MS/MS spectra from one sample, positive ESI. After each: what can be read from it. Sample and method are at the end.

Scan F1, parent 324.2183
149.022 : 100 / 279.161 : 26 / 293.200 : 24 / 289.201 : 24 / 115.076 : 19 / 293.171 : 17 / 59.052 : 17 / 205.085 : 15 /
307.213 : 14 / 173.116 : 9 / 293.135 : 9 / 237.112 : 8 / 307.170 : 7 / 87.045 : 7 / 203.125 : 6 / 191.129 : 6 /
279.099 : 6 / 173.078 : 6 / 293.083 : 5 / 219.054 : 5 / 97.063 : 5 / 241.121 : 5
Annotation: Best ion formula, uncertain: C18H30NO4+. Much of the strong signal is not assigned to this ion. Retention 0.1 min.

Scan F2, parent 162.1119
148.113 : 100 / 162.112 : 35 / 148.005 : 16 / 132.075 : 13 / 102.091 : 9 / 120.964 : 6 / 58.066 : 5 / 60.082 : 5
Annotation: Composition C7H16NO3+; not identified further. A better scan would help confirm this. Much of the strong signal is not assigned to this ion. Retention 0.4 min.

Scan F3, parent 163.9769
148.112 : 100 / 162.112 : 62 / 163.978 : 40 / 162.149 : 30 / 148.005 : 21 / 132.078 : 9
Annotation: Formula: undetermined. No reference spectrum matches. Retention 0.4 min.

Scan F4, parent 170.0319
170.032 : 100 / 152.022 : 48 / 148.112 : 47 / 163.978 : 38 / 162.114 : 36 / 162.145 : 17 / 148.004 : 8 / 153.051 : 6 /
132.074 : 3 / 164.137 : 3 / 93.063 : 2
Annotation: Neutral losses: H2O to 152.022. Formula: undetermined. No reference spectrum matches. Retention 0.4 min.

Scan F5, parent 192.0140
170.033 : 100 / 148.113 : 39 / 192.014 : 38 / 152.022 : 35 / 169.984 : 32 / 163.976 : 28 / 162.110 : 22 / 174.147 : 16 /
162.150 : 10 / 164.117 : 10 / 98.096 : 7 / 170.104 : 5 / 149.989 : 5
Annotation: Formula: undetermined. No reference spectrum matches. Retention 0.4 min.

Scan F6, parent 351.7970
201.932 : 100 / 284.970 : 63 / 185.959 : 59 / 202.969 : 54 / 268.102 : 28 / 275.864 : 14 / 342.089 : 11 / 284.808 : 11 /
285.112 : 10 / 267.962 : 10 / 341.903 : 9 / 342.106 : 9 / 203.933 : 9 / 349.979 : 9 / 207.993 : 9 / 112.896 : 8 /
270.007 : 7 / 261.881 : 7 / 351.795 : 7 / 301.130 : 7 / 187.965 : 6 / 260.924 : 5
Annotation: Reads as inorganic or metal-containing ion. Retention 0.4 min.

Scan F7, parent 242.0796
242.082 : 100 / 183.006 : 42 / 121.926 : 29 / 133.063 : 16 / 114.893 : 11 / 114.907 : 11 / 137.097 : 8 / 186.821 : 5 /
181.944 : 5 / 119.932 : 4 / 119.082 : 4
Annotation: Neutral losses: C3H9N to 183.006. Formula: undetermined. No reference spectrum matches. Retention 0.4 min.

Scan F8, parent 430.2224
119.085 : 100 C9H11+ / 135.079 : 16 / 133.064 : 13 C9H9O+ / 415.214 : 9 / 117.069 : 8 C9H9+ / 115.053 : 5 C9H7+
Annotation: Ion C24H32NO6+, likely [M+NH4]+ of C24H28O6; structure open. Retention 0.7 min.

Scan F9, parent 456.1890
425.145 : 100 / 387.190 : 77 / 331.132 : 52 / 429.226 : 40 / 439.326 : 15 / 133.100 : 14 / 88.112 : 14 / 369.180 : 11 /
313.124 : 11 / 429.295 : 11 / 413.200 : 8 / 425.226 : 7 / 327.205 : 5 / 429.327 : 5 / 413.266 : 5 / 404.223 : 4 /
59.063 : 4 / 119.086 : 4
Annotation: Neutral losses: CH5N to 425.145. Small ions: 88.112 C5H14N+. Formula: undetermined. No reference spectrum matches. Retention 0.8 min.

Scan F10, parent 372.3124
133.064 : 100 C9H9O+ / 372.311 : 75 C21H42NO4+ precursor / 149.022 : 21 / 251.124 : 14 / 85.030 : 9 / 88.110 : 6 / 119.086 : 6 C9H11+ / 355.241 : 5 /
158.104 : 4 / 355.109 : 4 / 337.190 : 4 / 159.118 : 4 / 251.192 : 4
Annotation: Best ion formula, uncertain: C21H42NO4+. Retention 0.9 min.

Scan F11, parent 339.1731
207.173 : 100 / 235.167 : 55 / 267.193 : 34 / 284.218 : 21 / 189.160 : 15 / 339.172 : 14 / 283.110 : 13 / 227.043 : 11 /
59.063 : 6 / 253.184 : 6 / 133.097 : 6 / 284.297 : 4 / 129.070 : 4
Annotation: Neutral losses: C4H8 to 283.110. Small ions: 133.097 C5H13N2O2+. Formula: undetermined. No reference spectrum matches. Retention 1.1 min.

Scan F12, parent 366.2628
88.113 : 100 C5H14N+ / 149.023 : 61 C8H5O3+ / 313.143 : 42 / 205.085 : 25 / 318.301 : 18 / 366.264 : 11 C21H36NO4+ precursor
Annotation: Best ion formula, uncertain: C21H36NO4+. A better scan would help confirm this. Retention 1.1 min.

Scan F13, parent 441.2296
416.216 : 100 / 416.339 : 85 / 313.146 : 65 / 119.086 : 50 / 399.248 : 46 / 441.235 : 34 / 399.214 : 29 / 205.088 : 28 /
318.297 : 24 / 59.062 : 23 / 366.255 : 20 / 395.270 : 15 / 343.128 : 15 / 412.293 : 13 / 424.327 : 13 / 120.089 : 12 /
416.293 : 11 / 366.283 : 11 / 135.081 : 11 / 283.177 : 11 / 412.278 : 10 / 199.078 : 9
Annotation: Small ions: 135.081 C9H11O+, 119.086 C9H11+. Formula: undetermined. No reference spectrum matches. Retention 1.1 min.

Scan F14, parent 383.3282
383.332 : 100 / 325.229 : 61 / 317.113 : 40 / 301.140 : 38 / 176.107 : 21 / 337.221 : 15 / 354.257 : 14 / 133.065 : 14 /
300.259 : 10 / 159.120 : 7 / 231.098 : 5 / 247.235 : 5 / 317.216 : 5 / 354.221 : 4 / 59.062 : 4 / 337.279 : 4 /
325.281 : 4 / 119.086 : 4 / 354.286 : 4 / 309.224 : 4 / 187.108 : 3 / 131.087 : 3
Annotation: Small ions: 119.086 C9H11+. Formula: undetermined. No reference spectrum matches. Retention 1.2 min.

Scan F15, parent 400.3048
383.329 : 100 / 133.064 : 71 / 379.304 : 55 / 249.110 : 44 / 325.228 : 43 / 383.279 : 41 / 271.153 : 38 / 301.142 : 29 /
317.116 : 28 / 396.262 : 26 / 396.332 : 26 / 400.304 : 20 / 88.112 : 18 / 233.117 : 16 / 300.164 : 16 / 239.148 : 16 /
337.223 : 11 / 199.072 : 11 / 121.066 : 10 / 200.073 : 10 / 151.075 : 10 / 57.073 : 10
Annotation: Neutral losses: NH3 to 383.279. Small ions: 121.066 C8H9O+, 88.112 C5H14N+. Formula: undetermined. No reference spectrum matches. Retention 1.2 min.

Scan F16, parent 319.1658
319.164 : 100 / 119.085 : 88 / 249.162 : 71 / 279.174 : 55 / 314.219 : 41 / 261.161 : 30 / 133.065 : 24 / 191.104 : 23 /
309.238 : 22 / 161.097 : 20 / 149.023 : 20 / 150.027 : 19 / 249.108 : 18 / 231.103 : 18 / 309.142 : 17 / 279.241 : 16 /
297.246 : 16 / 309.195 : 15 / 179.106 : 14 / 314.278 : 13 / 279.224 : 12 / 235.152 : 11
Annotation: Small ions: 119.085 C9H11+. Formula: undetermined. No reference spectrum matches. Retention 1.3 min.

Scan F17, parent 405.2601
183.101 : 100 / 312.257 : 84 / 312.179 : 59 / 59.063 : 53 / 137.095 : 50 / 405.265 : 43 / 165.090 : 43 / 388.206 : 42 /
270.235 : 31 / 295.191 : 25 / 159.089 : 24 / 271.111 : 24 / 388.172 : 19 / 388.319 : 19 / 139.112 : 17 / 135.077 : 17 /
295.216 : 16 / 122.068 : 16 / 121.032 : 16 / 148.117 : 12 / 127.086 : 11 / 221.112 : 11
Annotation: Small ions: 139.112 C9H15O+. Formula: undetermined. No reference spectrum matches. Retention 1.3 min.

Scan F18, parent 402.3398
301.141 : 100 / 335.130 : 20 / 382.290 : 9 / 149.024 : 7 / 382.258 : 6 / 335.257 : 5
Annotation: Best ion formula, uncertain: C23H46NO4+. What was isolated is the M+2 isotope of that ion. Retention 1.4 min.

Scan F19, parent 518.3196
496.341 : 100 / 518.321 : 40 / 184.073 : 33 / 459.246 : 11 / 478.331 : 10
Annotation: Composition C24H50NNaO7P+; not identified further. Much of the strong signal is not assigned to this ion. Retention 1.5 min.

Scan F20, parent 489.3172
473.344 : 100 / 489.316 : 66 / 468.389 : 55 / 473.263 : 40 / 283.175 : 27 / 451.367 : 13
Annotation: Best ion formula, uncertain: C24H50KO7+. This ion alone may not settle the call. Much of the strong signal is not assigned to this ion. Retention 1.6 min.

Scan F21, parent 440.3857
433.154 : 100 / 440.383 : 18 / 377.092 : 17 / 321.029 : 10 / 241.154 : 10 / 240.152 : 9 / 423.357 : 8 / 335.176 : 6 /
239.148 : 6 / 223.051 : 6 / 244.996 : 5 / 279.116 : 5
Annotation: Best ion formula, uncertain: C23H52NO6+. What was isolated is the M+2 isotope of that ion. Retention 2.1 min.

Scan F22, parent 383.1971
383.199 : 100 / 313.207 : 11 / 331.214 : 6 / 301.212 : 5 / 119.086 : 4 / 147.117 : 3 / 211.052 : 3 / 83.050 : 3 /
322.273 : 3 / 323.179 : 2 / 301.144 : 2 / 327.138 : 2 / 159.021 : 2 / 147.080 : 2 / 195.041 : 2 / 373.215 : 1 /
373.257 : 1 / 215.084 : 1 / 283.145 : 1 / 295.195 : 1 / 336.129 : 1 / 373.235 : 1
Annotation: Small ions: 147.117 C11H15+, 119.086 C9H11+, 83.050 C5H7O+. Formula: undetermined. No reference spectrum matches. Retention 2.3 min.

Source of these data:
Species: Mus musculus
Material: retinal tissue
Method: QTOF positive mode
Sex: female
Time: 1 year old
Title: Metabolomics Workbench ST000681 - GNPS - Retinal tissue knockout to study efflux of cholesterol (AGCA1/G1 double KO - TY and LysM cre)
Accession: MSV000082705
